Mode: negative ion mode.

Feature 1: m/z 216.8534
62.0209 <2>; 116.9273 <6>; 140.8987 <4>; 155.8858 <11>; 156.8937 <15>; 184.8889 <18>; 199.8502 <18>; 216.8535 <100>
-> Reads as inorganic or metal-containing ion. (p = 0.80). RT = 6.3 min CE 21.5.

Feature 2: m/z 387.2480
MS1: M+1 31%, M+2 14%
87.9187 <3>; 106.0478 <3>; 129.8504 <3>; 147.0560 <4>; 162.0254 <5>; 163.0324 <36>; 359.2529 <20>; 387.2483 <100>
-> Losses from the precursor: CO to 359.2529. RT = 6.3 min CE 21.5.

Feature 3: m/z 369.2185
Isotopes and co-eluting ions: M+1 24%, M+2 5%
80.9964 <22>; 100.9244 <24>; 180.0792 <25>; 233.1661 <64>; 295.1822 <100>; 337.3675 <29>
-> Assigned ions: 295.1822 C19H23N2O-, 233.1661 C14H21N2O-. Best ion formula, uncertain: C22H29N2O3-. (p = 0.55). RT = 6.3 min CE 21.5.

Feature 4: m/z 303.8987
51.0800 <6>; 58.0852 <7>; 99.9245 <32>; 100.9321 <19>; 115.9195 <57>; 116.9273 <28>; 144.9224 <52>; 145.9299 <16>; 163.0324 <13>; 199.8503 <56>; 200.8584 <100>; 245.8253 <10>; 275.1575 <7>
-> Reads as inorganic or metal-containing ion. (p = 0.80). RT = 6.3 min CE 21.5.

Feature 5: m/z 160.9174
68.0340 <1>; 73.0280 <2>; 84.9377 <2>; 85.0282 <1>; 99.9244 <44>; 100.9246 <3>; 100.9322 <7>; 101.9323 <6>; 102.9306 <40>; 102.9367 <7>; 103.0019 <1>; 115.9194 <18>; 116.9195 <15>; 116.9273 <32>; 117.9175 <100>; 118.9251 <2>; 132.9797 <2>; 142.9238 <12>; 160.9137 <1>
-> Reads as inorganic or metal-containing ion. (p = 0.80) The spectrum may be mixed. RT = 6.3 min CE 21.5.

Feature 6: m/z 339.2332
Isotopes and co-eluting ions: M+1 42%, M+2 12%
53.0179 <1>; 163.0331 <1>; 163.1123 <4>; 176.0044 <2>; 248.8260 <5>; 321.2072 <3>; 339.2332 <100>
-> Composition C23H31O2-; not identified further. RT = 6.3 min CE 21.5.

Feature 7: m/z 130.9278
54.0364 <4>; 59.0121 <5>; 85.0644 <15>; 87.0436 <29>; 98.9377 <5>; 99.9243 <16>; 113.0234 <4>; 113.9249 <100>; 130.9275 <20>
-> Reads as inorganic or metal-containing ion. (p = 0.80) The spectrum may be mixed. RT = 6.3 min CE 21.5.

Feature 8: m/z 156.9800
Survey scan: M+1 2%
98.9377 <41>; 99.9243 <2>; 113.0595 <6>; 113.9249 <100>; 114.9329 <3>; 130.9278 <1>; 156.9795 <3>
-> Reads as inorganic or metal-containing ion. (p = 0.80). RT = 6.3 min CE 21.5.

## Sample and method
Source: Solanum lycopersicum
Instrument: Thermo Q Exactive Plus Orbitrap
Extract: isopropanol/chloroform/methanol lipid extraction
Strain: Moneymaker
Treatment: control (no waterlogging)
Method: C30 reversed phase, negative mode
Material: roots
Run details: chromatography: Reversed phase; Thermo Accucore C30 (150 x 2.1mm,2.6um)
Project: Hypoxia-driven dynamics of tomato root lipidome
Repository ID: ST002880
